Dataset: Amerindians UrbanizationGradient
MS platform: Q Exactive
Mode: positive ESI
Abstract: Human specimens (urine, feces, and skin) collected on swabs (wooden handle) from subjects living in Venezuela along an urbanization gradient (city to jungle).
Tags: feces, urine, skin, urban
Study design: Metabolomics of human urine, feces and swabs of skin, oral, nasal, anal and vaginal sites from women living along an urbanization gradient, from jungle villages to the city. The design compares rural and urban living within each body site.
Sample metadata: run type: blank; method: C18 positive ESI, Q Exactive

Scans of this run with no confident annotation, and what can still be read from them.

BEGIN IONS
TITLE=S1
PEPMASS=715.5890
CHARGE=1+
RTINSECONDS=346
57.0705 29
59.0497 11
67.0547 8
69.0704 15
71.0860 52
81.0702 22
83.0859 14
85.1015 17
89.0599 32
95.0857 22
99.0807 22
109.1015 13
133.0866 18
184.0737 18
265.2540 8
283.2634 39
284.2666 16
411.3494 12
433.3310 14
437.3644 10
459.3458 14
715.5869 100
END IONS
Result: Low-mass fragments fit 109.1015 C8H13+, 95.0857 C7H11+, 89.0599 C4H9O2+, 85.1015 C6H13+, 83.0859 C6H11+, 81.0702 C6H9+, 71.0860 C5H11+, 69.0704 C5H9+, 67.0547 C5H7+, 59.0497 C3H7O+, 57.0705 C4H9+. Often a marker: 89.0599 (polyethylene glycol unit); isomers are possible.

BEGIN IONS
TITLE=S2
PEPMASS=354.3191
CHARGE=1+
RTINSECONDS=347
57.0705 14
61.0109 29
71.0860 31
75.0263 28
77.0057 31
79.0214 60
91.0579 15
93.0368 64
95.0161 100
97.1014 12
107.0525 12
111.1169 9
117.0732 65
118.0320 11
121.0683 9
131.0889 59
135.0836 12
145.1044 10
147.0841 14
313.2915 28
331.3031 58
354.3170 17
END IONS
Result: Low-mass fragments fit 111.1169 C8H15+, 97.1014 C7H13+, 71.0860 C5H11+, 57.0705 C4H9+.

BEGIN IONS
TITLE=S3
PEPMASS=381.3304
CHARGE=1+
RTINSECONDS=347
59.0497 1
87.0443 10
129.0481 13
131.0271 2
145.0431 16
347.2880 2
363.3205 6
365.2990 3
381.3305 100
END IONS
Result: Losses from the precursor: H2O to 363.3205. Low-mass fragments fit 87.0443 C4H7O2+, 59.0497 C3H7O+.

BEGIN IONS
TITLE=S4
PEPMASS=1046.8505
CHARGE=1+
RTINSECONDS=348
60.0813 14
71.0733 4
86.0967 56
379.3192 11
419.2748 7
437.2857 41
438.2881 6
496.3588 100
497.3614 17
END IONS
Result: Low-mass fragments fit 86.0967 C5H12N+, 60.0813 C3H10N+. Often a marker: 86.0967 (leucine or isoleucine immonium); isomers are possible.

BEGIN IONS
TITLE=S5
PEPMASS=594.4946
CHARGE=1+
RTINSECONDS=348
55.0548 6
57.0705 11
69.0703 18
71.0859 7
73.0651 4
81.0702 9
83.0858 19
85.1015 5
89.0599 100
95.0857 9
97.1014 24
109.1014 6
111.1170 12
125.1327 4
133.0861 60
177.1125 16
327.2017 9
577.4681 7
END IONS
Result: [M+NH4]+ of C32H64O8; a weak lead is CCCCCCCCC=CCCCCCCCCOCCOCCOCCOCCOCCOCCOCCO or something close to it. Estimated probability 0.60.
Assigned peaks: 55.0548 C4H7+ | 57.0705 C4H9+ | 69.0703 C5H9+ | 71.0859 C5H11+ | 73.0651 C4H9O+ | 81.0702 C6H9+ | 83.0858 C6H11+ | 85.1015 C6H13+ | 95.0857 C7H11+ | 97.1014 C7H13+ | 109.1014 C8H13+ | 111.1170 C8H15+ | 125.1327 C9H17+ | 327.2017 C14H31O8+ | 577.4681 C32H65O8+ (NH3 lost)
Structure candidates for C32H64O8 [M+NH4]+, most likely first: CCCCCCCCC=CCCCCCCCCOCCOCCOCCOCCOCCOCCOCCO (0.60) | not listed (0.40)

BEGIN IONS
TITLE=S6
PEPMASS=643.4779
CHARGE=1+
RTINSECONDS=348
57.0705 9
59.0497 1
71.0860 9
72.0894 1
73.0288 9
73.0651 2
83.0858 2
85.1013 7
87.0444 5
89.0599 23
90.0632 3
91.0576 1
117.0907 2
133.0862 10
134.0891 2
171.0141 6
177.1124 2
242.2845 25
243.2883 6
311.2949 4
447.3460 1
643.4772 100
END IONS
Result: C34H68NaO9+; most likely C34H68O9 as [M+Na]+. No structure assigned. Another ion of the same compound would help confirm this. Estimated probability 0.81.
Assigned peaks: 57.0705 C4H9+ | 59.0497 C3H7O+ | 71.0860 C5H11+ | 73.0288 C3H5O2+ | 73.0651 C4H9O+ | 83.0858 C6H11+ | 85.1013 C6H13+ | 87.0444 C4H7O2+ | 117.0907 C6H13O2+ | 171.0141 C3H7O8+ | 311.2949 C20H39O2+ | 643.4772 C34H68NaO9+ precursor

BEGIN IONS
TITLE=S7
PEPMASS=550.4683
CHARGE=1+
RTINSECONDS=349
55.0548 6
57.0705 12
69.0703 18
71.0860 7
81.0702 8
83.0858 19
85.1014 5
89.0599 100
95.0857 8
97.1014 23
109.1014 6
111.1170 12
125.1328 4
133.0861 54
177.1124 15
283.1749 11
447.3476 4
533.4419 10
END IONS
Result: [M+NH4]+ of C30H60O7; a weak lead is CCCCCCCCC=CCCCCCCCCOCCOCCOCCOCCOCCOCCO or something close to it. Estimated probability 0.63.
Assigned peaks: 55.0548 C4H7+ | 57.0705 C4H9+ | 69.0703 C5H9+ | 71.0860 C5H11+ | 81.0702 C6H9+ | 83.0858 C6H11+ | 85.1014 C6H13+ | 95.0857 C7H11+ | 97.1014 C7H13+ | 109.1014 C8H13+ | 111.1170 C8H15+ | 125.1328 C9H17+ | 283.1749 C12H27O7+ | 533.4419 C30H61O7+ (NH3 lost)
Structure candidates for C30H60O7 [M+NH4]+, most likely first: CCCCCCCCC=CCCCCCCCCOCCOCCOCCOCCOCCOCCO (0.63) | not listed (0.37)

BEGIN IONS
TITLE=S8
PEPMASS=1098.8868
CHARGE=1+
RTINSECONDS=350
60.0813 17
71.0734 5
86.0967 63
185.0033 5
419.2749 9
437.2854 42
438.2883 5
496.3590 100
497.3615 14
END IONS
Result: Low-mass fragments fit 86.0967 C5H12N+, 60.0813 C3H10N+.

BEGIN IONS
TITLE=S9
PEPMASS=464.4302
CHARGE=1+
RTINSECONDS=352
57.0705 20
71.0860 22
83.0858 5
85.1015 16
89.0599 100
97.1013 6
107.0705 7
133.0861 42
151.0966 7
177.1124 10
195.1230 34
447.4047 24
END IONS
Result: [M+NH4]+ of C26H54O5; a weak lead is 2-[2-[2-(2-octadecoxyethoxy)ethoxy]ethoxy]ethanol, CCCCCCCCCCCCCCCCCCOCCOCCOCCOCCO or something close to it. Estimated probability 0.68.
Assigned peaks: 57.0705 C4H9+ | 71.0860 C5H11+ | 83.0858 C6H11+ | 85.1015 C6H13+ | 97.1013 C7H13+ | 107.0705 C4H11O3+ | 151.0966 C6H15O4+ | 195.1230 C8H19O5+ | 447.4047 C26H55O5+ (NH3 lost)
Structure candidates for C26H54O5 [M+NH4]+, most likely first: 2-[2-[2-(2-octadecoxyethoxy)ethoxy]ethoxy]ethanol, CCCCCCCCCCCCCCCCCCOCCOCCOCCOCCO (0.68) | not listed (0.32)

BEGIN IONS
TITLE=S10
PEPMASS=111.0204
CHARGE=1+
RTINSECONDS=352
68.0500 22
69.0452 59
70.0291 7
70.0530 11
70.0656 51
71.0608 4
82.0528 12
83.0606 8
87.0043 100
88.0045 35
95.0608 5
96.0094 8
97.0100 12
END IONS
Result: Low-mass fragments fit 96.0094 C4H2NO2+.

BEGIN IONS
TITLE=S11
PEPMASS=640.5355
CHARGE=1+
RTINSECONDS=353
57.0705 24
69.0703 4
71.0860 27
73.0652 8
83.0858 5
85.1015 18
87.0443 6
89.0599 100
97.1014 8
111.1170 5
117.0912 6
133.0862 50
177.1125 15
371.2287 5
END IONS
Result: [M+NH4]+ of C34H70O9; a weak lead is CCCCCCCCCCCCCCCCCCOCCOCCOCCOCCOCCOCCOCCOCCO or something close to it. Estimated probability 0.61.
Assigned peaks: 57.0705 C4H9+ | 69.0703 C5H9+ | 71.0860 C5H11+ | 73.0652 C4H9O+ | 83.0858 C6H11+ | 85.1015 C6H13+ | 87.0443 C4H7O2+ | 97.1014 C7H13+ | 111.1170 C8H15+ | 117.0912 C6H13O2+ | 371.2287 C16H35O9+
Structure candidates for C34H70O9 [M+NH4]+, most likely first: CCCCCCCCCCCCCCCCCCOCCOCCOCCOCCOCCOCCOCCOCCO (0.61) | not listed (0.39)

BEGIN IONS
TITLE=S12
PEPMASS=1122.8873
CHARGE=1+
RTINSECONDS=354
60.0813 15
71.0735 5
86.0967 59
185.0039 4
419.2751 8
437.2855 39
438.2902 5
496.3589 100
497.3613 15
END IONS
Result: Low-mass fragments fit 86.0967 C5H12N+, 60.0813 C3H10N+.

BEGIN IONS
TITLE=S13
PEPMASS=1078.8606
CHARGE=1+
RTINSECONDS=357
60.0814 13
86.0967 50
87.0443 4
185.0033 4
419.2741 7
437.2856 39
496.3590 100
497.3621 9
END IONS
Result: Best ion formula, uncertain: C64H112N5O8+. Another ion of the same compound would help confirm this. Estimated probability 0.57.
Assigned peaks: 60.0814 C3H10N+ | 86.0967 C5H12N+ | 87.0443 C4H7O2+ | 185.0033 C2H5N2O8+

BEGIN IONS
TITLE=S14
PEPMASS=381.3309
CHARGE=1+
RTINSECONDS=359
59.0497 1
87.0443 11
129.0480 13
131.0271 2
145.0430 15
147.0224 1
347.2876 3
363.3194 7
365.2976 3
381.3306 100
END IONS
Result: Losses from the precursor: H2O to 363.3194. Low-mass fragments fit 87.0443 C4H7O2+, 59.0497 C3H7O+.

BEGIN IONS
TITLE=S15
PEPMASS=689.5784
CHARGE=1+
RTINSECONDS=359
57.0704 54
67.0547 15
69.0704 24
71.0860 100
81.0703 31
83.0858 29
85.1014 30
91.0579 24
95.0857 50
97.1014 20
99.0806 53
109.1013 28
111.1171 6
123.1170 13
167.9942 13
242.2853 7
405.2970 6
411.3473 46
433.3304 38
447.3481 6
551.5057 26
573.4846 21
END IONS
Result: Low-mass fragments fit 111.1171 C8H15+, 97.1014 C7H13+, 95.0857 C7H11+, 85.1014 C6H13+, 83.0858 C6H11+, 81.0703 C6H9+, 71.0860 C5H11+, 69.0704 C5H9+, 67.0547 C5H7+, 57.0704 C4H9+.

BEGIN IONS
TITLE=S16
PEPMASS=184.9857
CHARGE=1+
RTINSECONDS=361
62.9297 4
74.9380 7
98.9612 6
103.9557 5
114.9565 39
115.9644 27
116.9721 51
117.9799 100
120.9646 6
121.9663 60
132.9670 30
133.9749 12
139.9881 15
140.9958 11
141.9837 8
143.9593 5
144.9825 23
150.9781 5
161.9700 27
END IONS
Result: Reads as inorganic or metal-containing ion. Estimated probability 0.80.

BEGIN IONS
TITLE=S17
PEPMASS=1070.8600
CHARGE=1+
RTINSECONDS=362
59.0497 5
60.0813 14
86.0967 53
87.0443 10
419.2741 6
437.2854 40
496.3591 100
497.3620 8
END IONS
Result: Low-mass fragments fit 87.0443 C4H7O2+, 86.0967 C5H12N+, 60.0813 C3H10N+, 59.0497 C3H7O+.

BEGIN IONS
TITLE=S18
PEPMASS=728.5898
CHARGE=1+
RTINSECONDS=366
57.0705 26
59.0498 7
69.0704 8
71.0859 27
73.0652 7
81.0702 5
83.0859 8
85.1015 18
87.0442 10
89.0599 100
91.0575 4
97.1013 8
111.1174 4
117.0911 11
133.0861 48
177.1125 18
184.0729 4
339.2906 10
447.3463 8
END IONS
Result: [M+NH4]+ of C38H78O11; a weak lead is CCCCCCCCCCCCCCCCCCOCCOCCOCCOCCOCCOCCOCCOCCOCCOCCO or something close to it. Estimated probability 0.68.
Assigned peaks: 57.0705 C4H9+ | 59.0498 C3H7O+ | 69.0704 C5H9+ | 71.0859 C5H11+ | 73.0652 C4H9O+ | 81.0702 C6H9+ | 83.0859 C6H11+ | 85.1015 C6H13+ | 87.0442 C4H7O2+ | 97.1013 C7H13+ | 111.1174 C8H15+ | 117.0911 C6H13O2+ | 339.2906 C21H39O3+
Structure candidates for C38H78O11 [M+NH4]+, most likely first: CCCCCCCCCCCCCCCCCCOCCOCCOCCOCCOCCOCCOCCOCCOCCOCCO (0.68) | not listed (0.32)

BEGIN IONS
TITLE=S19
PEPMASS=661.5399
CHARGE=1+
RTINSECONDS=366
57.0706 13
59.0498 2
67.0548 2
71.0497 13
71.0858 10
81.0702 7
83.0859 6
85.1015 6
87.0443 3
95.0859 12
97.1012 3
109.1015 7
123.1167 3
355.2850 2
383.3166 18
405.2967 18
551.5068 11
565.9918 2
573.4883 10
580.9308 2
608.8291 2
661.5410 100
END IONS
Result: C39H74NaO6+; most likely C39H74O6 as [M+Na]+. No structure assigned. Estimated probability 0.97.
Assigned peaks: 57.0706 C4H9+ | 59.0498 C3H7O+ | 67.0548 C5H7+ | 71.0497 C4H7O+ | 71.0858 C5H11+ | 81.0702 C6H9+ | 83.0859 C6H11+ | 85.1015 C6H13+ | 87.0443 C4H7O2+ | 95.0859 C7H11+ | 97.1012 C7H13+ | 109.1015 C8H13+ | 123.1167 C9H15+ | 405.2967 C23H42NaO4+ | 661.5410 C39H74NaO6+ precursor

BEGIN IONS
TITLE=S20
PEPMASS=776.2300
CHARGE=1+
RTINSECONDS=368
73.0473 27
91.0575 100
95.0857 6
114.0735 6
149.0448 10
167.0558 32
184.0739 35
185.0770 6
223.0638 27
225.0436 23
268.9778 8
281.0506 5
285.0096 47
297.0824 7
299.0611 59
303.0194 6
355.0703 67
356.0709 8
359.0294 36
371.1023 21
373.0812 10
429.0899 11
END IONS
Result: Reads as siloxane background ion. Estimated probability 0.95.

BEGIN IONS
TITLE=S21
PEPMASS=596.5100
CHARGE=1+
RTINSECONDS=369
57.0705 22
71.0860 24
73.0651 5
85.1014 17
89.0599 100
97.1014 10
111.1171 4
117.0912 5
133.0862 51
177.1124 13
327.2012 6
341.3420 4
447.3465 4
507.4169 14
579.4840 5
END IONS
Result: [M+NH4]+ of C32H66O8; a weak lead is CCCCCCCCCCCCCCCCCCOCCOCCOCCOCCOCCOCCOCCO or something close to it. Estimated probability 0.51.
Assigned peaks: 57.0705 C4H9+ | 71.0860 C5H11+ | 73.0651 C4H9O+ | 85.1014 C6H13+ | 97.1014 C7H13+ | 111.1171 C8H15+ | 117.0912 C6H13O2+ | 327.2012 C14H31O8+ | 579.4840 C32H67O8+ (NH3 lost)
Structure candidates for C32H66O8 [M+NH4]+, most likely first: CCCCCCCCCCCCCCCCCCOCCOCCOCCOCCOCCOCCOCCO (0.51) | not listed (0.49)

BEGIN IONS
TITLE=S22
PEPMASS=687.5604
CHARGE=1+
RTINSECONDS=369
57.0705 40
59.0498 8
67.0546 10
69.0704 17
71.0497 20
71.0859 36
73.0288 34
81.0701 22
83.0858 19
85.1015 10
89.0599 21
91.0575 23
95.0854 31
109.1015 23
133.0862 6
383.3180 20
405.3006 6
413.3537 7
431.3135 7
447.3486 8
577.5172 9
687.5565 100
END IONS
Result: C41H76NaO6+; most likely C41H76O6 as [M+Na]+. No structure assigned. Estimated probability 0.94.
Assigned peaks: 57.0705 C4H9+ | 59.0498 C3H7O+ | 67.0546 C5H7+ | 69.0704 C5H9+ | 71.0497 C4H7O+ | 71.0859 C5H11+ | 73.0288 C3H5O2+ | 81.0701 C6H9+ | 83.0858 C6H11+ | 85.1015 C6H13+ | 95.0854 C7H11+ | 109.1015 C8H13+ | 383.3180 C23H43O4+ | 431.3135 C25H44NaO4+ | 687.5565 C41H76NaO6+ precursor
